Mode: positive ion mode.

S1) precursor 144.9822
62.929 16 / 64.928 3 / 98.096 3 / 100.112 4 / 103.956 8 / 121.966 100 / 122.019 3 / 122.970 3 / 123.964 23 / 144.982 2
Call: Reads as inorganic or metal-containing ion. tR 4.8 min.

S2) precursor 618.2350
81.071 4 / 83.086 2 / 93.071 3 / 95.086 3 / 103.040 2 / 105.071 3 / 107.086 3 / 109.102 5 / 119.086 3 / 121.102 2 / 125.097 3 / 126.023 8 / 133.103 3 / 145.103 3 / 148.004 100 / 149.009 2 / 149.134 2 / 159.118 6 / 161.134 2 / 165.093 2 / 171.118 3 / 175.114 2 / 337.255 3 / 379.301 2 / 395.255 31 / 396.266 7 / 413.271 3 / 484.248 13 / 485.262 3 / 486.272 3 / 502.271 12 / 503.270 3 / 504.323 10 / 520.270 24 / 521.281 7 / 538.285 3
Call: [M+Na]+ of C26H45NO10S2; a weak lead is 3-Sulfocholyltaurine, CC(CCC(=O)NCCS(=O)(=O)O)C1CCC2C3C(O)CC4CC(OS(=O)(=O)O)CCC4(C)C3CC(O)C12C or something close to it. Class: Steroids and steroid derivatives. tR 4.9 min.
Possible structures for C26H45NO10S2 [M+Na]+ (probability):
0.13 3-Sulfocholyltaurine, CC(CCC(=O)NCCS(=O)(=O)O)C1CCC2C3C(O)CC4CC(OS(=O)(=O)O)CCC4(C)C3CC(O)C12C
0.09 CC(CCC(=O)NCCS(=O)(=O)O)C1CCC2C3C(OS(=O)(=O)O)CC4CC(O)CCC4(C)C3CC(O)C12C
0.07 CC(CCC(=O)NCCS(=O)(=O)O)C1CCC2C3C(OS(=O)(=O)O)C(O)C4CC(O)CCC4(C)C3CCC12C
0.71 other
Peak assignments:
109.102: C8H13+
148.004: C2H7NNaO3S+
520.270: C26H43NNaO6S+
521.281: C25H45O9S+

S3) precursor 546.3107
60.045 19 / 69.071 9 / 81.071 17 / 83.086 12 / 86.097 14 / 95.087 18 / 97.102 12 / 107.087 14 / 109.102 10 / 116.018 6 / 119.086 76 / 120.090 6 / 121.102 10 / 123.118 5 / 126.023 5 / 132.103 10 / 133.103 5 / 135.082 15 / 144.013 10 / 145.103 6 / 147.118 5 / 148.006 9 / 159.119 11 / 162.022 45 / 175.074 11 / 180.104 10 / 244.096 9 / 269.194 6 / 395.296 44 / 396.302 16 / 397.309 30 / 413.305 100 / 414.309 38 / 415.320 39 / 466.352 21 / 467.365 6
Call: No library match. No confident formula. Low-mass fragments fit 119.086 C9H11+, 97.102 C7H13+, 95.087 C7H11+, 86.097 C5H12N+, 83.086 C6H11+, 81.071 C6H9+, 69.071 C5H9+, 60.045 C2H6NO+. tR 4.9 min.

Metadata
Organism: Mus musculus
MS platform: Q-Exactive
Preparation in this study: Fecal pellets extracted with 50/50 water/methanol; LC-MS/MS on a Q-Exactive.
Sample: time: collection 4; setting: In chamber; material: feces; treatment: intermittent hypoxia (IHH); extract: 50/50 water/methanol; latitude and longitude as deposited: 32.84 N, 117.26 W; cage: 9; dose: 4 weeks; medium: high-fat diet; genotype: LDLR knockout
Data set: Mouse Fecal Metabolites
MassIVE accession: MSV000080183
